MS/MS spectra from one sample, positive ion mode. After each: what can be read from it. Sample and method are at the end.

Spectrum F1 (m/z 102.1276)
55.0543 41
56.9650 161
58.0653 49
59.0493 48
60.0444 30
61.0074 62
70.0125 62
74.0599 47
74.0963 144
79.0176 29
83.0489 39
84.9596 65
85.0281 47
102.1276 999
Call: Ion formula C6H16N+; adduct and structure open. Elutes at 2.6 min.

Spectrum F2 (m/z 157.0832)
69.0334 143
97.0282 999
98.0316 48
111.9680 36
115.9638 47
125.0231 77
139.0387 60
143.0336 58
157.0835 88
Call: Ion formula probably C6H14NaO3+. This scan alone may not settle the call. Some main peaks are unassigned, so the spectrum may be mixed. Elutes at 2.7 min.

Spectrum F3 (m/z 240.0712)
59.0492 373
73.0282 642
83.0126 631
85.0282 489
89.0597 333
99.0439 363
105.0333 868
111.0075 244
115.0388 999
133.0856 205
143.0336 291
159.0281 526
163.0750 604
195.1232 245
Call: Ion formula probably C7H14NO8+. Elutes at 2.7 min.
Peak assignments: 59.0492: C3H7O+ | 73.0282: C3H5O2+ | 83.0126: C4H3O2+ | 85.0282: C4H5O2+ | 89.0597: C4H9O2+ | 99.0439: C5H7O2+ | 111.0075: C5H3O3+ | 115.0388: C5H7O3+ | 133.0856: C6H13O3+ | 143.0336: C6H7O4+ | 159.0281: C6H7O5+

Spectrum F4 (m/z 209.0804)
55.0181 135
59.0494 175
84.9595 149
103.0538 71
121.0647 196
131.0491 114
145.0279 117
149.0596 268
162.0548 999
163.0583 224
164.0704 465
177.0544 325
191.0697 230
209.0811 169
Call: Ion formula C11H13O4+; adduct and structure open. Elutes at 2.7 min.

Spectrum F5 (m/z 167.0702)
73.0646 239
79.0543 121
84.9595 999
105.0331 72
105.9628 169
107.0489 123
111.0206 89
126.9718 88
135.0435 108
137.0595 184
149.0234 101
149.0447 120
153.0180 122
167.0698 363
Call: Ion formula C9H11O3+; adduct and structure open. Possibly formed in the source. Some main peaks are unassigned, so the spectrum may be mixed. Elutes at 2.7 min.

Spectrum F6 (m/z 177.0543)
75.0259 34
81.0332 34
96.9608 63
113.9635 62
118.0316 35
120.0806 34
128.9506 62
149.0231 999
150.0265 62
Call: Ion formula probably C10H9O3+. Elutes at 2.6 min.
Peak assignments: 149.0231: C8H5O3+

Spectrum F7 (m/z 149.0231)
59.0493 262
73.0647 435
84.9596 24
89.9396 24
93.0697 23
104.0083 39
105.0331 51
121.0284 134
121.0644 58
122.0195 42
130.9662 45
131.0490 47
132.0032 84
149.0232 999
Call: Ion formula probably C8H5O3+. This ion alone may not settle the call. Elutes at 2.7 min.

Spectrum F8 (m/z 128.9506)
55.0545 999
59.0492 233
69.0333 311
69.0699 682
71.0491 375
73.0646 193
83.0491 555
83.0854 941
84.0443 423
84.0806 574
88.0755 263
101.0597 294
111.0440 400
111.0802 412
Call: Unassigned. Elutes at 2.7 min.

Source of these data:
Listed for the study as a whole: Aspergillaceae sp., Meruliaceae sp.
MS platform: Q Exactive Plus
Material: unwetted wood shavings
Extract: 50/50 methanol/water
Data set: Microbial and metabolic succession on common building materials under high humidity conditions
Tags: metabolomics, built environment, wood
